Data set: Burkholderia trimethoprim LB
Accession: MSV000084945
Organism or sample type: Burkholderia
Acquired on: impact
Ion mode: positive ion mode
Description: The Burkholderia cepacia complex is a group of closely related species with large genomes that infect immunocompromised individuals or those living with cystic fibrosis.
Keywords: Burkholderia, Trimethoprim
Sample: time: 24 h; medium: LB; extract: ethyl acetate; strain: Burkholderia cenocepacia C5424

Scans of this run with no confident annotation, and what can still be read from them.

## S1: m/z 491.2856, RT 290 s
229.1543 999 C11H21N2O3+;
136.0751 288 C8H10NO+;
70.0648 205 C4H8N+;
230.1566 112;
235.1442 72 C13H19N2O2+;
263.1373 44 C14H19N2O3+
Annotation: [M+H]+ of C25H38N4O6; a weak lead is tyrosyl-l-valyl-l-prolyl-l-leucine, CC(C)CC(NC(=O)C1CCCN1C(=O)C(NC(=O)C(N)Cc1ccc(O)cc1)C(C)C)C(=O)O or something close to it.
Chance of each structure for C25H38N4O6 [M+H]+: tyrosyl-l-valyl-l-prolyl-l-leucine, CC(C)CC(NC(=O)C1CCCN1C(=O)C(NC(=O)C(N)Cc1ccc(O)cc1)C(C)C)C(=O)O: 0.45; CCC(C)C(NC(=O)C1CCCN1C(=O)C(NC(=O)C(N)Cc1ccc(O)cc1)C(C)C)C(=O)O (in silico): 0.04; not listed: 0.51

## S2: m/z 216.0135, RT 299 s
216.0142 999 C8H10NO2S2+ precursor;
167.0045 299;
168.0105 289 C7H6NO2S+;
140.0157 281 C6H6NOS+;
172.9955 222;
200.9903 220;
188.0184 212 C7H10NOS2+;
182.0268 167 C8H8NO2S+;
139.0089 153;
150.0551 141 C8H8NO2+;
154.0306 137 C7H8NOS+;
199.9829 130 C7H6NO2S2+;
169.0175 127;
123.0436 116 C7H7O2+;
181.0314 96;
112.0205 91 C5H6NS+;
126.0360 75 C6H8NS+;
172.0412 62 C7H10NO2S+;
125.0454 58;
141.0206 58;
93.0555 57;
121.0512 55
Annotation: Ion C8H10NO2S2+, likely [M+H]+ of C8H9NO2S2; structure open. Class: Organooxygen compounds.
Chance of each structure for C8H9NO2S2 [M+H]+: CSC1=CC(=O)C(N)=C(SC)C1=O (in silico): 0.08; CSC1=C(SC)C(=O)C(N)=CC1=O (in silico): 0.07; not listed: 0.85

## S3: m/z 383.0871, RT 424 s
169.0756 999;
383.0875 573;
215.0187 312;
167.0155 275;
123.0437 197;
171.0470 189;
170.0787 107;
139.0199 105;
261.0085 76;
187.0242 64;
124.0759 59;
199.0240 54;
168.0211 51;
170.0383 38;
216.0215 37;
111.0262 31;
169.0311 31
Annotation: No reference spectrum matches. Formula candidates: C16H19N2O7S+ (score 0.16, explains 100%). By mass alone: 124.0759 C7H10NO+.

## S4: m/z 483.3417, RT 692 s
483.3420 999 C26H47N2O6+ precursor;
394.2962 556;
161.0917 506 C6H13N2O3+;
90.0545 224 C3H8NO2+;
313.2726 175 C19H37O3+;
114.0549 164 C5H8NO2+;
144.0650 157 C6H10NO3+;
109.1009 123 C8H13+;
95.0849 122 C7H11+;
143.0817 111 C6H11N2O2+;
126.0546 100 C6H8NO2+;
465.3318 92 C26H45N2O5+;
395.2968 81;
81.0697 75 C6H9+;
72.0442 61 C3H6NO+;
97.1005 57 C7H13+;
83.0852 56 C6H11+;
121.1004 50 C9H13+
Annotation: Best ion formula, uncertain: C26H47N2O6+. The call may need more than this one scan.
Chance of each structure for C26H43NO6 [M+NH4]+: glycohyocholic acid, CC(CCC(=O)NCC(=O)O)C1CCC2C3C(O)C(O)C4CC(O)CCC4(C)C3CCC12C: 0.09; CC(CCC(=O)NCC(=O)O)C1CCC2C3(O)CCC4CC(O)CCC4(C)C3CC(O)C12C: 0.05; glycocholic acid, CC(CCC(=O)NCC(=O)O)C1CCC2C3C(O)CC4CC(O)CCC4(C)C3CC(O)C12C: 0.04; not listed: 0.82
